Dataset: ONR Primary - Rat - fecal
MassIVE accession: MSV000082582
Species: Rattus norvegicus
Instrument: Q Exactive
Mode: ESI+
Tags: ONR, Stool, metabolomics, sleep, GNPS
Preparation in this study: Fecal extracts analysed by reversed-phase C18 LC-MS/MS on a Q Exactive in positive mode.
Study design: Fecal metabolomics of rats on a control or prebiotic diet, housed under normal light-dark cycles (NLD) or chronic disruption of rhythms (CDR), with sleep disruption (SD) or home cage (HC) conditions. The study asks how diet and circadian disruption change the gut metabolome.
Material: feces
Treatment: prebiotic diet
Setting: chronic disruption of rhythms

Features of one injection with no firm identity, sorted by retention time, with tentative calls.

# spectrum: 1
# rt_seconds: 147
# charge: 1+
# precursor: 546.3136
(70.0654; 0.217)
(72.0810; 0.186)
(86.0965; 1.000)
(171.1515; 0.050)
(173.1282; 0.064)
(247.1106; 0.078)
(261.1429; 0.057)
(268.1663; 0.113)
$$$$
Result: By mass alone: 86.0965 C5H12N+, 72.0810 C4H10N+, 70.0654 C4H8N+. Often a marker: 86.0965 (leucine or isoleucine immonium), 70.0654 (proline immonium); isomers are possible.

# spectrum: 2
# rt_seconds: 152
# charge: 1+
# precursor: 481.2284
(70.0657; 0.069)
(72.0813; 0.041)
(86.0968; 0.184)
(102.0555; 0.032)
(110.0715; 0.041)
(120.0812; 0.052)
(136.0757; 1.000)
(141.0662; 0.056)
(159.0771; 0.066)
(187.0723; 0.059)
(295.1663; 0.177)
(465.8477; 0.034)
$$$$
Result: Formula candidates: C22H33N4O8+ (score 0.08, explains 76%). By mass alone: 159.0771 C6H11N2O3+, 141.0662 C6H9N2O2+, 136.0757 C8H10NO+, 120.0812 C8H10N+, 86.0968 C5H12N+, 70.0657 C4H8N+. Often a marker: 136.0757 (tyrosine immonium), 86.0968 (leucine or isoleucine immonium); isomers are possible.

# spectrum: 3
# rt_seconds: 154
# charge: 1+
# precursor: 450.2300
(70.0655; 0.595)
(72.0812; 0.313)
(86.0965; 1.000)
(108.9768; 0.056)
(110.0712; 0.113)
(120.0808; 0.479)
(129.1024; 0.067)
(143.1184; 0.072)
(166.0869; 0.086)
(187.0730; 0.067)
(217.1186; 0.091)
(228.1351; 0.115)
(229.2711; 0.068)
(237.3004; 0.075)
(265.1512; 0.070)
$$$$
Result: By mass alone: 166.0869 C9H12NO2+, 143.1184 C7H15N2O+, 129.1024 C6H13N2O+, 120.0808 C8H10N+, 110.0712 C5H8N3+, 86.0965 C5H12N+, 72.0812 C4H10N+, 70.0655 C4H8N+. Often a marker: 120.0808 (phenylalanine immonium), 86.0965 (leucine or isoleucine immonium), 70.0655 (proline immonium); isomers are possible.

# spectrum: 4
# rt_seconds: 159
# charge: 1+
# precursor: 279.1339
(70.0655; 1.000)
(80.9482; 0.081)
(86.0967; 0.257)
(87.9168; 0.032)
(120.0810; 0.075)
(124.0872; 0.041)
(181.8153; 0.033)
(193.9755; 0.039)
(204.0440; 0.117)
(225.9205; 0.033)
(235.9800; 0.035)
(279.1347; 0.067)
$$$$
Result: [M+H]+ of C14H18N2O4; a weak lead is prolyltyrosine, O=C(O)C(Cc1ccc(O)cc1)NC(=O)C1CCCN1 or something close to it. Class: Carboxylic acids and derivatives. Confidence 0.69.
Peak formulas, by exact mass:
70.0655 = C4H8N+
86.0967 = C5H12N+
120.0810 = C8H10N+
279.1347 = precursor
Chance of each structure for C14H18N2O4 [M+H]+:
prolyltyrosine, O=C(O)C(Cc1ccc(O)cc1)NC(=O)C1CCCN1 0.69
something else 0.31

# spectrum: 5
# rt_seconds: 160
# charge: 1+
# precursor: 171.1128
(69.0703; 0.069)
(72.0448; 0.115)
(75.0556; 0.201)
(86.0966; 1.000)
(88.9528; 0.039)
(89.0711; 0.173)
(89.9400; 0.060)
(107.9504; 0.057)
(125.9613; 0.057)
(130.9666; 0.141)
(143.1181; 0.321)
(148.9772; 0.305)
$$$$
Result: C8H15N2O2+; most likely C8H14N2O2 as [M+H]+. No structure assigned. Confidence 0.71.
Peak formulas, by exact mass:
69.0703 = C5H9+
72.0448 = C3H6NO+
75.0556 = C2H7N2O+
86.0966 = C5H12N+
89.0711 = C3H9N2O+
143.1181 = C7H15N2O+
Chance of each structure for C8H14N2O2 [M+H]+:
2-methyl-5-propan-2-yl-2,5-dihydropyrazine-3,6-diol, CC1N=C(O)C(C(C)C)N=C1O 0.06
3-(2-methylpropyl)piperazine-2,5-dione, CC(C)CC1NC(=O)CNC1=O 0.04
something else 0.90

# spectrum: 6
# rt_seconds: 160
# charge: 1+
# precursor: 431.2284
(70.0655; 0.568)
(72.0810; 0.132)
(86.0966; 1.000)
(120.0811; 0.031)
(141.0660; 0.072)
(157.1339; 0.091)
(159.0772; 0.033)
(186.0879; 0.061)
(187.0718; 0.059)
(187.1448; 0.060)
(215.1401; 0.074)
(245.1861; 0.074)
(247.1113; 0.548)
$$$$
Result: Formula candidates: C19H33N6NaO2P+ (score 0.13, explains 100%); C22H31N4O5+ (score 0.10, explains 81%). By mass alone: 157.1339 C8H17N2O+, 141.0660 C6H9N2O2+, 86.0966 C5H12N+, 72.0810 C4H10N+, 70.0655 C4H8N+. Often a marker: 86.0966 (leucine or isoleucine immonium), 70.0655 (proline immonium); isomers are possible.

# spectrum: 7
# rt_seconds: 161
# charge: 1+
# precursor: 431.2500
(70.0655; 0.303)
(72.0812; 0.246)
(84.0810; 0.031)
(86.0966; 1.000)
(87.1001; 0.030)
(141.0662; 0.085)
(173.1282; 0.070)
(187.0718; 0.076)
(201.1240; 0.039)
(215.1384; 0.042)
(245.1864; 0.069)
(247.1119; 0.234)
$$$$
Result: C19H35N4O7+; most likely C19H34N4O7 as [M+H]+. No structure assigned. Confidence 0.89.
Peak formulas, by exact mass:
70.0655 = C4H8N+
72.0812 = C4H10N+
86.0966 = C5H12N+
141.0662 = C6H9N2O2+
173.1282 = C8H17N2O2+
187.0718 = C7H11N2O4+
215.1384 = C10H19N2O3+
245.1864 = C12H25N2O3+

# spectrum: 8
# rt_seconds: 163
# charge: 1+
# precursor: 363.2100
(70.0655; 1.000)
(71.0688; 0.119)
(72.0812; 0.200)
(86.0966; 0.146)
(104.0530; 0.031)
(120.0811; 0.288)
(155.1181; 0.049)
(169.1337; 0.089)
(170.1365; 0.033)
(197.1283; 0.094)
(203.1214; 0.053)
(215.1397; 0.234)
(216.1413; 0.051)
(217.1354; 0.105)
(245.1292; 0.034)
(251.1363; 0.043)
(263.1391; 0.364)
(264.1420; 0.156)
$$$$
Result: By mass alone: 169.1337 C9H17N2O+, 120.0811 C8H10N+, 86.0966 C5H12N+, 72.0812 C4H10N+, 70.0655 C4H8N+. Often a marker: 120.0811 (phenylalanine immonium), 70.0655 (proline immonium); isomers are possible.

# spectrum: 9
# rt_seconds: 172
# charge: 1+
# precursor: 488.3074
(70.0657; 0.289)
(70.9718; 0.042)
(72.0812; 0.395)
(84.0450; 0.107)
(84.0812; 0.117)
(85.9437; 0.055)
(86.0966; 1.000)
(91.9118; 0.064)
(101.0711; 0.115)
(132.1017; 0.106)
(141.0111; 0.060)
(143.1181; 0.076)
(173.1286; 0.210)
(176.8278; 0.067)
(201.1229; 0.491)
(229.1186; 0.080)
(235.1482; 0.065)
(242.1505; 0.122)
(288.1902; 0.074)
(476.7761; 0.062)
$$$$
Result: Best ion formula, uncertain: C22H42N5O7+. Confidence 0.55.
Peak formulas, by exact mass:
70.0657 = C4H8N+
72.0812 = C4H10N+
84.0450 = C4H6NO+
84.0812 = C5H10N+
86.0966 = C5H12N+
101.0711 = C4H9N2O+
132.1017 = C6H14NO2+
143.1181 = C7H15N2O+
173.1286 = C8H17N2O2+
201.1229 = C9H17N2O3+
229.1186 = C10H17N2O4+
235.1482 = C18H19+
242.1505 = C11H20N3O3+

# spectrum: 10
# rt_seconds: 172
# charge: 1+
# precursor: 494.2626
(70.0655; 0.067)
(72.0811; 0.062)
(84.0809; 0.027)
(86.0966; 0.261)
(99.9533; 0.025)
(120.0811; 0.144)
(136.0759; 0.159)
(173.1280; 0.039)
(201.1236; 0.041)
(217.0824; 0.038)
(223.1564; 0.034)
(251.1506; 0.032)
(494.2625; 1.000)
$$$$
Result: C26H37N3NaO5+; most likely C26H37N3O5 as [M+Na]+. No structure assigned. Class: Phenols. This ion alone may not settle the call. Confidence 0.86.
Peak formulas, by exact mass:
70.0655 = C4H8N+
72.0811 = C4H10N+
84.0809 = C5H10N+
86.0966 = C5H12N+
120.0811 = C8H10N+
136.0759 = C8H10NO+
173.1280 = C8H17N2O2+
201.1236 = C9H17N2O3+
217.0824 = C8H13N2O5+
223.1564 = C13H21NO2+•
494.2625 = precursor

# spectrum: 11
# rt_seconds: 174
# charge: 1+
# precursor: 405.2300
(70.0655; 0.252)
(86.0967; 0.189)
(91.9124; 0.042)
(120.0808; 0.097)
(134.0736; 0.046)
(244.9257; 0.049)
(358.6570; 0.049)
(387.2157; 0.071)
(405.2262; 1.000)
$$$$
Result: Formula candidates: C23H34ClN2O2+ (score 0.52, explains 62%). The first would be C23H33ClN2O2 as [M+H]+. If C23H34ClN2O2+: fragment formulas: 134.0736 C6H13ClN+, 120.0808 C8H10N+, 86.0967 C5H12N+, 70.0655 C4H8N+.

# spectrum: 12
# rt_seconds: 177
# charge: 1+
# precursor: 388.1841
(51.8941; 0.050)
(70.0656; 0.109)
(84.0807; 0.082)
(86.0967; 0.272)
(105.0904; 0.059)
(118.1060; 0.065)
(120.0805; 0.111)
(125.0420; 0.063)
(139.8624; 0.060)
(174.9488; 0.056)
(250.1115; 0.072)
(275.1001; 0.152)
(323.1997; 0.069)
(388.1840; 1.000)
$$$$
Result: [M+Na]+ of C18H27N3O5; a weak lead is Ser-Leu-Phe, CC(C)CC(NC(=O)C(N)CO)C(=O)NC(Cc1ccccc1)C(=O)O or something close to it. This ion alone may not settle the call. Confidence 0.52.
Peak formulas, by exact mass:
70.0656 = C4H8N+
84.0807 = C5H10N+
86.0967 = C5H12N+
105.0904 = C5H13O2+
120.0805 = C8H10N+
275.1001 = C12H16N2NaO4+
388.1840 = precursor

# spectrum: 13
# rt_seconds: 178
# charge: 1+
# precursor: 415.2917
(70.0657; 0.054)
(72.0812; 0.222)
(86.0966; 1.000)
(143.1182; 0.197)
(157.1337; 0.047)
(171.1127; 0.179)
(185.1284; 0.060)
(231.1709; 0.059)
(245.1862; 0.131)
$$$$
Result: [M+H]+ of C20H38N4O5; a weak lead is CC(C)CC(NC(=O)C(CC(C)C)NC(=O)C(NC(=O)C(C)N)C(C)C)C(=O)O or something close to it. Class: Polypeptides. Confidence 0.51.
Peak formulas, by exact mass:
70.0657 = C4H8N+
72.0812 = C4H10N+
86.0966 = C5H12N+
143.1182 = C7H15N2O+
157.1337 = C8H17N2O+
171.1127 = C8H15N2O2+
185.1284 = C9H17N2O2+
231.1709 = C11H23N2O3+
245.1862 = C12H25N2O3+

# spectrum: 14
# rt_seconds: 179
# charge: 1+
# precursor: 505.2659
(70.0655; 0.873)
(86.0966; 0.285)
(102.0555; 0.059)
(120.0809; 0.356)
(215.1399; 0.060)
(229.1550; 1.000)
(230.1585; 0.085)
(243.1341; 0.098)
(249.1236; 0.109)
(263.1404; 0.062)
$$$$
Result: Best ion formula, uncertain: C25H37N4O7+. Confidence 0.81.
Peak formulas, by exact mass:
70.0655 = C4H8N+
86.0966 = C5H12N+
102.0555 = C4H8NO2+
120.0809 = C8H10N+
215.1399 = C10H19N2O3+
229.1550 = C11H21N2O3+
243.1341 = C11H19N2O4+
249.1236 = C13H17N2O3+

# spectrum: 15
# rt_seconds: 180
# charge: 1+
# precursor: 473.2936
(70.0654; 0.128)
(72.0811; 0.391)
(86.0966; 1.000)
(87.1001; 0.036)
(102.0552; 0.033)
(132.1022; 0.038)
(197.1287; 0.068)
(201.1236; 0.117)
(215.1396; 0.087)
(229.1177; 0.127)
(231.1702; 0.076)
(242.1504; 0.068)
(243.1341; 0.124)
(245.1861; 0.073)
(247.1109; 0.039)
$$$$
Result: By mass alone: 86.0966 C5H12N+, 72.0811 C4H10N+, 70.0654 C4H8N+. Often a marker: 86.0966 (leucine or isoleucine immonium); isomers are possible.
